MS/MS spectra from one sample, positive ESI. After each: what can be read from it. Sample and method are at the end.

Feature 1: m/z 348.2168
	{81.0701, 326} C6H9+
	{83.0857, 161} C6H11+
	{93.0699, 260} C7H9+
	{95.0856, 398} C7H11+
	{105.0701, 153} C8H9+
	{107.0855, 419} C8H11+
	{109.1010, 476} C8H13+
	{121.1011, 165} C9H13+
	{131.0856, 148} C10H11+
	{133.1013, 287} C10H13+
	{147.1170, 280} C11H15+
	{159.1169, 310} C12H15+
	{160.1204, 152}
	{173.1327, 166} C13H17+
	{189.0902, 147} C12H13O2+
	{201.0913, 294} C13H13O2+
	{237.1641, 148} C18H21+
	{254.1991, 164}
	{255.2026, 484}
	{267.1737, 593} C19H23O+
	{283.1693, 439} C19H23O2+
	{284.1713, 168}
	{285.1854, 766} C19H25O2+
	{303.1953, 345} C19H27O3+
	{329.1748, 207}
	{329.2401, 999}
	{331.1908, 456} C20H27O4+
	{348.2196, 350} precursor
-> Ion C20H30NO4+, likely [M+NH4]+ of C20H26O4; structure open. RT = 242 s

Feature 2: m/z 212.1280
	{55.0547, 103} C4H7+
	{56.9653, 104}
	{58.0774, 31}
	{69.0702, 76} C5H9+
	{70.0655, 63} C4H8N+
	{83.0855, 296} C6H11+
	{88.0758, 41} C4H10NO+
	{93.9679, 40}
	{105.0329, 51} C7H5O+
	{110.0597, 68} C6H8NO+
	{111.0803, 47} C7H11O+
	{124.1115, 70} C8H14N+
	{126.0912, 313} C7H12NO+
	{138.1279, 45} C9H16N+
	{149.0599, 54} C9H9O2+
	{152.0308, 287}
	{157.0228, 55}
	{166.0279, 650}
	{166.1228, 246} C10H16NO+
	{175.0333, 231}
	{180.0269, 40}
	{189.0311, 170}
	{194.1172, 315} C11H16NO2+
	{212.1281, 999} precursor
-> Best ion formula, uncertain: C11H18NO3+. RT = 179 s

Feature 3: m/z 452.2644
	{81.0700, 505} C6H9+
	{85.0649, 200} C5H9O+
	{93.0699, 383} C7H9+
	{95.0854, 469} C7H11+
	{99.0803, 336} C6H11O+
	{105.0697, 213} C8H9+
	{107.0858, 651} C8H11+
	{109.1014, 570} C8H13+
	{110.0713, 738}
	{119.0858, 206} C9H11+
	{121.1013, 535} C9H13+
	{131.0857, 182} C10H11+
	{133.1013, 215} C10H13+
	{143.0854, 204} C11H11+
	{147.1169, 364} C11H15+
	{149.0958, 194} C10H13O+
	{156.0770, 467}
	{159.1168, 491} C12H15+
	{161.0965, 206} C11H13O+
	{161.1319, 206} C12H17+
	{171.1172, 308} C13H15+
	{197.1328, 353} C15H17+
	{335.2000, 420} C23H27O2+
	{353.2114, 399} C23H29O3+
	{381.2425, 550}
	{399.2551, 685}
	{406.3100, 360}
	{417.2669, 999}
-> Best ion formula, uncertain: C24H38NO7+. RT = 251 s

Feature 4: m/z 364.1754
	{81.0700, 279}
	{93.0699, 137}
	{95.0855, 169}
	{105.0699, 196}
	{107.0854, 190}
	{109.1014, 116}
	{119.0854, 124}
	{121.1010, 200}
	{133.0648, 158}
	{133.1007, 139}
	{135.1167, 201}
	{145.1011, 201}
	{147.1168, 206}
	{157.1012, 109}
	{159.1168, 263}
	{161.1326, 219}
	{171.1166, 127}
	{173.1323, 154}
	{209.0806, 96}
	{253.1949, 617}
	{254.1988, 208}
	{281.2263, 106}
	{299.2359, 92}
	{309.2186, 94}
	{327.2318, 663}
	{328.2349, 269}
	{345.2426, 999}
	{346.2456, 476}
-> Ion formula C19H26NO6+; adduct and structure open. A better scan would help confirm this. Some main peaks are unassigned, so the spectrum may be mixed. RT = 213 s

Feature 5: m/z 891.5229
	{50.0556, 14}
	{64.9186, 13}
	{180.1021, 18}
	{233.8441, 16}
	{306.8121, 19}
	{439.2466, 147}
	{457.2560, 999} C25H38NaO6+
	{458.2576, 137}
	{487.3044, 30}
	{489.3171, 27}
-> Best ion formula, uncertain: C50H76NaO12+. RT = 254 s

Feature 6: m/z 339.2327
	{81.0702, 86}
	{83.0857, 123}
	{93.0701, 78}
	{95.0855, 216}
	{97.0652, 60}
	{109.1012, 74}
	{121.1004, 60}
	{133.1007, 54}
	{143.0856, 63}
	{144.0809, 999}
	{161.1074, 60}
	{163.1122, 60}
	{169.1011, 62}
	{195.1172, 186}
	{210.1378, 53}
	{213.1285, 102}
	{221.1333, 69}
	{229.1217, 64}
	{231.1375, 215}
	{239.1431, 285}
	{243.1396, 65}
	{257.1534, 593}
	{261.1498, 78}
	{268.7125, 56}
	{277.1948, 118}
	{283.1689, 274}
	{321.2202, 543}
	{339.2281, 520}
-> Small ions: 169.1011 C13H13+, 163.1122 C11H15O+, 161.1074 C10H13N2+, 143.0856 C11H11+, 133.1007 C10H13+, 121.1004 C9H13+, 109.1012 C8H13+, 97.0652 C6H9O+, 95.0855 C7H11+, 93.0701 C7H9+, 83.0857 C6H11+, 81.0702 C6H9+. RT = 255 s

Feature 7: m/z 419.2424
	{55.0547, 78} C4H7+
	{81.0698, 137} C6H9+
	{83.0855, 98} C6H11+
	{93.0698, 86} C7H9+
	{95.0855, 120} C7H11+
	{99.0440, 45} C5H7O2+
	{105.0702, 72} C8H9+
	{107.0856, 134} C8H11+
	{119.0857, 95} C9H11+
	{126.0915, 101}
	{131.0857, 88} C10H11+
	{133.1012, 86} C10H13+
	{145.1010, 113} C11H13+
	{147.1168, 79} C11H15+
	{157.1011, 112} C12H13+
	{159.1172, 88} C12H15+
	{173.0961, 74} C12H13O+
	{173.1333, 65} C13H17+
	{295.1434, 999}
	{319.2049, 67} C23H27O+
	{337.2176, 110} C23H29O2+
	{347.2001, 89} C24H27O2+
	{355.2259, 126} C23H31O3+
	{365.2112, 243} C24H29O3+
	{373.2394, 43}
	{383.2199, 480} C24H31O4+
	{401.2299, 474}
	{419.2408, 400} precursor
-> Ion formula C24H35O6+; adduct and structure open. A better scan would help confirm this. RT = 227 s

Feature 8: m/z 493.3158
	{69.0702, 128} C5H9+
	{81.0700, 384} C6H9+
	{85.0649, 226} C5H9O+
	{93.0699, 123} C7H9+
	{95.0855, 332} C7H11+
	{99.0807, 138} C6H11O+
	{107.0857, 394} C8H11+
	{109.1013, 387} C8H13+
	{119.0858, 138} C9H11+
	{121.1011, 378} C9H13+
	{133.1011, 313} C10H13+
	{135.0807, 90} C9H11O+
	{135.1165, 222} C10H15+
	{143.0853, 90} C11H11+
	{145.1014, 238} C11H13+
	{147.1163, 261} C11H15+
	{149.0965, 114} C10H13O+
	{157.1007, 104} C12H13+
	{159.1171, 98} C12H15+
	{171.1161, 110} C13H15+
	{175.1123, 105} C12H15O+
	{411.2197, 105}
	{429.2307, 121}
	{447.2427, 600}
	{457.2937, 127} C28H41O5+
	{465.2527, 999}
	{475.2681, 289}
	{483.2624, 114}
-> Best ion formula, uncertain: C28H45O7+. RT = 247 s

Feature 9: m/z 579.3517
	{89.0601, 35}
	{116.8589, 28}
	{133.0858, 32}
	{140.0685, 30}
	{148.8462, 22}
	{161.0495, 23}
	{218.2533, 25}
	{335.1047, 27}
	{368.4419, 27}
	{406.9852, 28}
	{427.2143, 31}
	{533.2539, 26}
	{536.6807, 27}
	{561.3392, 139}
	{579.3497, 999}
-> Small ions: 133.0858 C6H13O3+, 89.0601 C4H9O2+. Possible markers: 133.0858 (polyethylene glycol unit), 89.0601 (polyethylene glycol unit). RT = 247 s

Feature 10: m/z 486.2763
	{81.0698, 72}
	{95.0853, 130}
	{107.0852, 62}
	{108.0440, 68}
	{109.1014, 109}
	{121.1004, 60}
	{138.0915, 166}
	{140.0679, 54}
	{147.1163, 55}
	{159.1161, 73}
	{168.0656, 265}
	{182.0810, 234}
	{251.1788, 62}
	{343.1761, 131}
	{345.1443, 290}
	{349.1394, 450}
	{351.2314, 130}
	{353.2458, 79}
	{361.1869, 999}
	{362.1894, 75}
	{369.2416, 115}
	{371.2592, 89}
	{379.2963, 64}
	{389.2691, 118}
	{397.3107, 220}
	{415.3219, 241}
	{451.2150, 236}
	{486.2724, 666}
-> Small ions: 168.0656 C8H10NO3+, 159.1161 C12H15+, 147.1163 C11H15+, 138.0915 C8H12NO+, 121.1004 C9H13+, 109.1014 C8H13+, 107.0852 C8H11+, 95.0853 C7H11+, 81.0698 C6H9+. RT = 217 s

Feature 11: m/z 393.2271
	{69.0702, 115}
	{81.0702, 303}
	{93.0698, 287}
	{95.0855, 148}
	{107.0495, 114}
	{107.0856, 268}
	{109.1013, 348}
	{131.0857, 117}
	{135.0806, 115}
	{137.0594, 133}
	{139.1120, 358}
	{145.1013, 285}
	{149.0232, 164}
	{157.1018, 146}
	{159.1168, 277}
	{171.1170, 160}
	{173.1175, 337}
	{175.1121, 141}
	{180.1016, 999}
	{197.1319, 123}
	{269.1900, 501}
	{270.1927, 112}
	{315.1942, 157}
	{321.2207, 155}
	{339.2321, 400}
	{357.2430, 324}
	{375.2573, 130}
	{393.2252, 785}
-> Small ions: 173.1175 C9H17O3+, 171.1170 C13H15+, 159.1168 C12H15+, 157.1018 C12H13+, 145.1013 C11H13+, 139.1120 C9H15O+, 135.0806 C9H11O+, 131.0857 C10H11+, 109.1013 C8H13+, 107.0856 C8H11+, 107.0495 C7H7O+, 95.0855 C7H11+, 93.0698 C7H9+, 81.0702 C6H9+, 69.0702 C5H9+. RT = 238 s

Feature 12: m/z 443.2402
	{67.0545, 15} C5H7+
	{69.0701, 31} C5H9+
	{81.0701, 62} C6H9+
	{93.0698, 27} C7H9+
	{95.0856, 50} C7H11+
	{99.0804, 32} C6H11O+
	{105.0700, 26} C8H9+
	{107.0853, 34} C8H11+
	{109.1010, 59} C8H13+
	{119.0853, 13} C9H11+
	{121.1009, 33} C9H13+
	{133.1008, 25} C10H13+
	{135.1165, 15} C10H15+
	{145.1015, 50} C11H13+
	{147.1167, 34} C11H15+
	{157.1010, 35} C12H13+
	{169.1008, 15} C13H13+
	{173.0961, 13} C12H13O+
	{335.2375, 13}
	{345.2437, 28} C22H33O3+
	{353.2473, 57}
	{354.2520, 34} C22H35NaO2+•
	{371.2594, 45}
	{372.2622, 14}
	{407.2557, 14}
	{425.2281, 201} C24H34NaO5+
	{425.3115, 13}
	{443.2401, 999} precursor
-> Ion C24H36NaO6+, likely [M+Na]+ of C24H36O6; structure open. RT = 235 s

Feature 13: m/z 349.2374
	{55.0548, 165} C4H7+
	{81.0701, 284} C6H9+
	{83.0857, 167} C6H11+
	{85.0649, 185} C5H9O+
	{95.0858, 459} C7H11+
	{105.0697, 226} C8H9+
	{107.0856, 218} C8H11+
	{119.0857, 173} C9H11+
	{121.1012, 221} C9H13+
	{123.0805, 250} C8H11O+
	{133.1013, 237} C10H13+
	{145.1011, 187} C11H13+
	{147.1169, 202} C11H15+
	{149.1325, 158} C11H17+
	{173.1332, 144} C13H17+
	{209.1325, 275}
	{221.1325, 999}
	{235.1491, 244} C18H19+
	{241.1954, 236} C18H25+
	{249.1626, 293} C19H21+
	{267.1744, 226} C19H23O+
	{267.2104, 479} C20H27+
	{285.1849, 237} C19H25O2+
	{285.2203, 394} C20H29O+
	{313.1888, 234}
	{313.2201, 121}
	{331.1939, 338}
	{349.2399, 318} precursor
-> Ion formula C21H33O4+; adduct and structure open. A better scan would help confirm this. RT = 226 s.
Possible structures for C21H32O4 [M+H]+ (probability): Alfadolone, CC12CC(=O)C3C(CCC4CC(O)CCC43C)C1CCC2C(=O)CO, p=0.24; CC(=O)C1(O)CCC2C3CCC4CC(O)CCC4(C)C3C(=O)CC21C, p=0.19; CC(=O)C1CCC2C3CCC4CC(O)C(O)CC4(C)C3C(=O)CC12C, p=0.11; CC(=O)C1CCC2C3CC(=O)C4CC(O)C(O)CC4(C)C3CCC12C, p=0.08; something else, p=0.38

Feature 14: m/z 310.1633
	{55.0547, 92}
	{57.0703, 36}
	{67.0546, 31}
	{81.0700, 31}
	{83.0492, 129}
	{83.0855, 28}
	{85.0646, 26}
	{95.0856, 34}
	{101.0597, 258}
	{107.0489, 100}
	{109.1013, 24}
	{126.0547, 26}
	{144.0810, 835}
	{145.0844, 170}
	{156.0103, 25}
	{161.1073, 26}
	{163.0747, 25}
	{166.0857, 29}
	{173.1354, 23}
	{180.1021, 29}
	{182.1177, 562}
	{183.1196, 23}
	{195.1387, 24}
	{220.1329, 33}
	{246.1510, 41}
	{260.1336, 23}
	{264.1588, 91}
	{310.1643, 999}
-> Neutral losses: CH2O2 to 264.1588. Small ions: 144.0810 C10H10N+, 101.0597 C5H9O2+, 83.0492 C5H7O+, 55.0547 C4H7+. Formula candidates: C16H24NO5+ (score 0.35, explains 87%). RT = 252 s

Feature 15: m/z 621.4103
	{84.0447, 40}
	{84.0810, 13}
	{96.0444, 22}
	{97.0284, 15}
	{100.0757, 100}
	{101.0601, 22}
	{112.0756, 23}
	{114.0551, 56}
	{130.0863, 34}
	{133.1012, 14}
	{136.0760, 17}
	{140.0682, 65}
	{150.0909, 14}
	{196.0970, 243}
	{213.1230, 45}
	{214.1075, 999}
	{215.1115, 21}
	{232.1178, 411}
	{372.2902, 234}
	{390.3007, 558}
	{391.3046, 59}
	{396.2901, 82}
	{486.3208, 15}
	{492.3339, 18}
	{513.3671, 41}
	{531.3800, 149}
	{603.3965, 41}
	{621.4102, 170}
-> Formula candidates: C34H57N2O8+ (score 0.86, explains 91%); C32H58N2NaO8+ (score 0.11, explains 94%). The first would be C34H56N2O8 as [M+H]+. Assuming C34H57N2O8+: fragments: 531.3800 C31H51N2O5+, 513.3671 C31H49N2O4+, 396.2901 C26H38NO2+, 390.3007 C24H40NO3+, 372.2902 C24H38NO2+, 232.1178 C10H18NO5+, 214.1075 C10H16NO4+, 213.1230 C10H17N2O3+, 196.0970 C10H14NO3+, 114.0551 C5H8NO2+, 100.0757 C5H10NO+. RT = 258 s

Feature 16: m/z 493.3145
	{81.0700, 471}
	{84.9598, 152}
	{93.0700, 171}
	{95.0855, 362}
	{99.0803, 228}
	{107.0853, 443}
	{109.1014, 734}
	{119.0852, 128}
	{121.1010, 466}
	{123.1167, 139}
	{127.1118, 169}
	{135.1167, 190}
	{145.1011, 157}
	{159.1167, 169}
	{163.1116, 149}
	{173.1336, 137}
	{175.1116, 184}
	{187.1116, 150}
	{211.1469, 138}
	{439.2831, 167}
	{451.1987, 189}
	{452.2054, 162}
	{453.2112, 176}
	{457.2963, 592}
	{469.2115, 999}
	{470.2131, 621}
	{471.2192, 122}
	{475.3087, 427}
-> Neutral losses: 3 H2O to 439.2831. Small ions: 163.1116 C11H15O+, 159.1167 C12H15+, 145.1011 C11H13+, 135.1167 C10H15+, 127.1118 C8H15O+, 123.1167 C9H15+, 121.1010 C9H13+, 119.0852 C9H11+, 109.1014 C8H13+, 107.0853 C8H11+, 99.0803 C6H11O+, 95.0855 C7H11+, 93.0700 C7H9+, 81.0700 C6H9+. RT = 216 s

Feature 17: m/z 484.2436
	{69.0702, 22}
	{81.0700, 60} C6H9+
	{93.0704, 21}
	{95.0855, 51} C7H11+
	{99.0801, 24}
	{107.0855, 26}
	{109.1012, 68} C8H13+
	{119.0856, 51} C9H11+
	{121.0648, 22}
	{121.1010, 50} C9H13+
	{125.0959, 21}
	{131.0855, 21}
	{137.0966, 22}
	{149.0961, 24}
	{157.1014, 51} C12H13+
	{159.1168, 26}
	{171.1171, 20}
	{185.1326, 25}
	{241.1184, 67} C11H17N2O4+
	{251.1785, 22}
	{341.1497, 25}
	{359.1601, 999} C19H23N2O5+
	{360.1642, 90}
	{377.2837, 68}
	{395.2970, 93}
	{413.3078, 82}
	{443.2370, 24}
	{484.2436, 62} precursor
-> Best ion formula, uncertain: C26H34N3O6+. A better scan would help confirm this. RT = 225 s

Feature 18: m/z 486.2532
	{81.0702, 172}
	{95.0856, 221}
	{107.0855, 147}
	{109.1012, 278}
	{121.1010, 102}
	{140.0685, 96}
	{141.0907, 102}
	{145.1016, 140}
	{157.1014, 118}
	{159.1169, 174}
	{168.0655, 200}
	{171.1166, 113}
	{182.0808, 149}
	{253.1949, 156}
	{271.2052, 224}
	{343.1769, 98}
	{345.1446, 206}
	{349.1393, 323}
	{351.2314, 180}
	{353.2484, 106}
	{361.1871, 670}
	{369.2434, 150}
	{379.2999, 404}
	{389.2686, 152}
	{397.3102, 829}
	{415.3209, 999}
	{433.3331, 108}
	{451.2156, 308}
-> Neutral losses: H2O + NH3 to 451.2156. Small ions: 171.1166 C13H15+, 168.0655 C8H10NO3+, 159.1169 C12H15+, 157.1014 C12H13+, 145.1016 C11H13+, 121.1010 C9H13+, 109.1012 C8H13+, 107.0855 C8H11+, 95.0856 C7H11+, 81.0702 C6H9+. RT = 218 s

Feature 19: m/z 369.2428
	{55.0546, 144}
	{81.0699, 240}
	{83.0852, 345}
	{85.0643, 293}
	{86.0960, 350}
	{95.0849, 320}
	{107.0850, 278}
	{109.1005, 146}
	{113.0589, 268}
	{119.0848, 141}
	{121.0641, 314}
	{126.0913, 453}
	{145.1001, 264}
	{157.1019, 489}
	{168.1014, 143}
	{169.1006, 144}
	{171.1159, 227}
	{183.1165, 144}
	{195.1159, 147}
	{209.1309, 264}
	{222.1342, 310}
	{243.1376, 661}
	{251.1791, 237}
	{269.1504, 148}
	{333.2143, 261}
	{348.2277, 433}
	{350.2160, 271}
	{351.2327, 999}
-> Neutral losses: H2O to 351.2327. Small ions: 169.1006 C13H13+, 157.1019 C12H13+, 126.0913 C7H12NO+, 119.0848 C9H11+, 109.1005 C8H13+, 107.0850 C8H11+, 95.0849 C7H11+, 86.0960 C5H12N+, 83.0852 C6H11+, 81.0699 C6H9+, 55.0546 C4H7+. Possible markers: 86.0960 (leucine or isoleucine immonium). RT = 224 s

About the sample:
Sample origin: Rattus norvegicus
Acquired on: maXis
Study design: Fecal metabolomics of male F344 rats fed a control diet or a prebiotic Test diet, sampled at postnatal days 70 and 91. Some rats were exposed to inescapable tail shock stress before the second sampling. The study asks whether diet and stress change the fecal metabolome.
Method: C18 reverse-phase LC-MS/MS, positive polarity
Material: feces
Data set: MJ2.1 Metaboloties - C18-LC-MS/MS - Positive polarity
